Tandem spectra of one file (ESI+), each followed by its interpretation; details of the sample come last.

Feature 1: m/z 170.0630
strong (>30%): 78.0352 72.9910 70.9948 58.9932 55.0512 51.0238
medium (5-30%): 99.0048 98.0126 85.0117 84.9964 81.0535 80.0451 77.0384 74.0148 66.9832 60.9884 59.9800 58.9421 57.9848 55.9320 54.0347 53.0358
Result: Best ion formula, uncertain: C8H12NOS+. Some main peaks are unassigned, so the spectrum may be mixed. Elutes at 0.7 min.

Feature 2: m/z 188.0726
strong (>30%): 115.0525 97.0082 96.0810 [C6H10N+] 90.0427 85.0112 [C4H5S+] 80.0503 [C5H6N+] 78.0368 [C2H8NS+] 77.0385 [C6H5+] 69.9874 65.0388 [C5H5+] 53.0378 [C4H5+] 52.0310
medium (5-30%): 138.0368 [C7H8NS+] 117.0619 116.0562 95.0560 72.0005 71.9940 70.9957 [C3H3S+] 65.9640 64.0312 64.0220 [CH6NS+]
Result: Best ion formula, uncertain: C8H14NO2S+. Another ion of the same compound would help confirm this. Elutes at 0.7 min.

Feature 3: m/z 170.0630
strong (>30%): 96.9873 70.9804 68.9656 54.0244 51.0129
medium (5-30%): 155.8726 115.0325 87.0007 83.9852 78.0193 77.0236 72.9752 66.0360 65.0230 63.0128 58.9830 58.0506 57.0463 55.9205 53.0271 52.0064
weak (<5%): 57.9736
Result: The ion is C8H12NOS+. This scan alone may not settle the call. Some main peaks are unassigned, so the spectrum may be mixed. Elutes at 0.8 min.

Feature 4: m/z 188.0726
strong (>30%): 97.0090 [C5H5S+] 90.0317 85.0080 78.0430 77.0354 70.9946 [C3H3S+] 67.0428 65.0415 58.9928 53.0395 [C4H5+] 52.0282 51.0233 [C4H3+] 50.0155
medium (5-30%): 115.0523 112.0206 [C5H6NS+] 94.0661 [C6H8N+] 93.0553 92.0485 [C6H6N+] 81.9580 80.0472 63.0255 [C2H7S+] 62.0146
Result: Best ion formula, uncertain: C8H14NO2S+. Another ion of the same compound would help confirm this. Elutes at 0.7 min.

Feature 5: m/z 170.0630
strong (>30%): 70.9938 [C3H3S+] 58.9945 [C2H3S+] 55.0392 54.0327 [C3H4N+]
medium (5-30%): 128.0459 127.0510 97.0085 91.0395 85.0063 78.0439 77.0380 [C6H5+] 72.9865 68.9784 [C3HS+] 66.0430 66.0319 62.0159 57.9873 56.0508 [C3H6N+] 55.0535 [C4H7+] 53.0379 [C4H5+] 51.0211 [C4H3+]
weak (<5%): 52.0352
Result: Likely formula C8H11NOS ([M+H]+, ion C8H12NOS+). Elutes at 0.7 min.

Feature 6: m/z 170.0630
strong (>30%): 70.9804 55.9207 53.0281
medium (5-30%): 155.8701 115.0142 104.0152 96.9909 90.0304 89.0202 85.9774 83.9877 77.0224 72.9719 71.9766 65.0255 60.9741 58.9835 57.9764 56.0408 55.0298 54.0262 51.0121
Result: The ion is C8H12NOS+. This scan alone may not settle the call. Some main peaks are unassigned, so the spectrum may be mixed. Elutes at 0.8 min.

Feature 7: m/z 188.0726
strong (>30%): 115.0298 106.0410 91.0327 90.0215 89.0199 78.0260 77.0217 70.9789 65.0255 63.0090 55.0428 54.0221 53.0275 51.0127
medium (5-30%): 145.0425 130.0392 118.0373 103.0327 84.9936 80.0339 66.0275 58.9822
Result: Best ion formula, uncertain: C8H14NO2S+. Another ion of the same compound would help confirm this. Some main peaks are unassigned, so the spectrum may be mixed. Elutes at 0.8 min.

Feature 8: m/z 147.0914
strong (>30%): 77.0223 65.0257 63.0093 62.0017 [C4N+] 52.0189 [C3H2N+] 51.0123
medium (5-30%): 131.0385 117.0321 104.0261 95.0151 92.0384 90.0295 80.0337 78.0179 74.0014 66.0050 60.9925 53.0260 53.0130 [C2HN2+]
weak (<5%): 105.0295 74.9931 50.0024
Result: The ion is C9H11N2+. Another ion of the same compound would help confirm this. Elutes at 0.8 min.

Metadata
Source: Antarctic bacteria
Instrument: Agilent QTOF
Medium: YES
Project: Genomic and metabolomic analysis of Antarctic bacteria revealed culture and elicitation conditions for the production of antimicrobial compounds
Keywords: Metabolome, Antarctic, Bacteria
